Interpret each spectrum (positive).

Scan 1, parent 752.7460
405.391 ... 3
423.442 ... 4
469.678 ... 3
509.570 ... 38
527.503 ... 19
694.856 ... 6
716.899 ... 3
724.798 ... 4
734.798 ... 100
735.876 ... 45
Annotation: Tentative composition C48H98NO4+. A better scan would help confirm this. Elutes at 1721 s.

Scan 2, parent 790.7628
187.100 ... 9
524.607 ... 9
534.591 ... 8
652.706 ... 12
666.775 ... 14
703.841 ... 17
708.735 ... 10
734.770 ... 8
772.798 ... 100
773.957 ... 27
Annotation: Tentative composition C51H100NO4+. A better scan would help confirm this. Elutes at 1711 s.

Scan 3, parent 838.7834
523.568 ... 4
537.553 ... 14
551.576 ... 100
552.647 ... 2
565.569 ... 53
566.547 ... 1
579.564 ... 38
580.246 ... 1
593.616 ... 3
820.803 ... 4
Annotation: Tentative composition C52H104NO6+. A better scan would help confirm this. Elutes at 1702 s.

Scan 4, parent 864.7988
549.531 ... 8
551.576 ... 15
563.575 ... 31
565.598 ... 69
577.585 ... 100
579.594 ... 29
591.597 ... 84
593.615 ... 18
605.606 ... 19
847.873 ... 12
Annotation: Tentative composition C54H106NO6+. Elutes at 1721 s.

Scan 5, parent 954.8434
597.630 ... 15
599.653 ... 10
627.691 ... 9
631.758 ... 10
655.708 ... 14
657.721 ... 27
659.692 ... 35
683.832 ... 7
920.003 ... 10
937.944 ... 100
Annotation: Tentative composition C61H112NO6+. Elutes at 1723 s.

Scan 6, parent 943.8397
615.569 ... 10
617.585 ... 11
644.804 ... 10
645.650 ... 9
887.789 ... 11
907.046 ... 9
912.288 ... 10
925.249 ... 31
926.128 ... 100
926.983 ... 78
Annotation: Tentative composition C59H111N2O6+. This ion alone may not settle the call. Elutes at 1705 s.

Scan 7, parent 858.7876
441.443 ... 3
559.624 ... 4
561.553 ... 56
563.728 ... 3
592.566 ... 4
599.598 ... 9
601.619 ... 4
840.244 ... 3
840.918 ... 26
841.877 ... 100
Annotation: Tentative composition C55H104NO5+. A better scan would help confirm this. Elutes at 1700 s.

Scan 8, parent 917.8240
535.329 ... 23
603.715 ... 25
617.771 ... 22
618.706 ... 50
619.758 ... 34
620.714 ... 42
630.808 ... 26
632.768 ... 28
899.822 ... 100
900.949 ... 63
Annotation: The ion is C57H109N2O6+. This ion alone may not settle the call. Elutes at 1708 s.

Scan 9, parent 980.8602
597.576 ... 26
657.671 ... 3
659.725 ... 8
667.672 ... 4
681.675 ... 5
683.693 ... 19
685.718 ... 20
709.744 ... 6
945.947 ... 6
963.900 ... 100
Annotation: Tentative composition C63H114NO6+. Much of the strong signal is not assigned to this ion. Elutes at 1721 s.

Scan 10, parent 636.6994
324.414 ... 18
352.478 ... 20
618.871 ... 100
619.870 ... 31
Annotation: Reads as inorganic or metal-containing ion. A better scan would help confirm this. Estimated probability 0.78. Elutes at 1699 s.

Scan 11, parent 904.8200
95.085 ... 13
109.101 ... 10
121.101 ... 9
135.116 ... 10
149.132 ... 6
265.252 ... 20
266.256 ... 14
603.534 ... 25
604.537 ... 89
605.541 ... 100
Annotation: The ion is C57H108NO6+. The selected precursor is its M+2 isotope peak. Elutes at 1704 s.

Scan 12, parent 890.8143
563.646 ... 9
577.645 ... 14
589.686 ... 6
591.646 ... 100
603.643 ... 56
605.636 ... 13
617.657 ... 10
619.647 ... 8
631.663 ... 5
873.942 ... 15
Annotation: The ion is C56H108NO6+. A better scan would help confirm this. Elutes at 1716 s.

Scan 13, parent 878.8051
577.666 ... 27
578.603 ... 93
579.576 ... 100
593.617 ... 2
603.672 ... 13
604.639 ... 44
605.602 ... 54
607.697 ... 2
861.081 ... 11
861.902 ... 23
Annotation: The ion is C55H106NO6+. The selected precursor is its M+2 isotope peak. Elutes at 1706 s.

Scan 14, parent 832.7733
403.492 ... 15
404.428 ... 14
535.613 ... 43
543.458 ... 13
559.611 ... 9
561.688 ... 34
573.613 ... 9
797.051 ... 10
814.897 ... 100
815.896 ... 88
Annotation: Tentative composition C53H102NO5+. A better scan would help confirm this. Elutes at 1696 s.

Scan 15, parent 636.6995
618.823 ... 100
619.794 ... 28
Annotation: Reads as inorganic or metal-containing ion. A better scan would help confirm this. Estimated probability 0.78. Elutes at 1710 s.

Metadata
Source given for the study: soil microbial community
Mass spectrometer: LTQ Orbitrap Velos Pro
Material: arid grassland soil
Treatment: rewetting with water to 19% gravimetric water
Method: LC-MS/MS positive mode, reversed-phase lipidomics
Time: 20 min after wet-up
Dataset: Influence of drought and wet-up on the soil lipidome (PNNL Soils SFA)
Keywords: soil lipidomics, drought, wet-up
Repository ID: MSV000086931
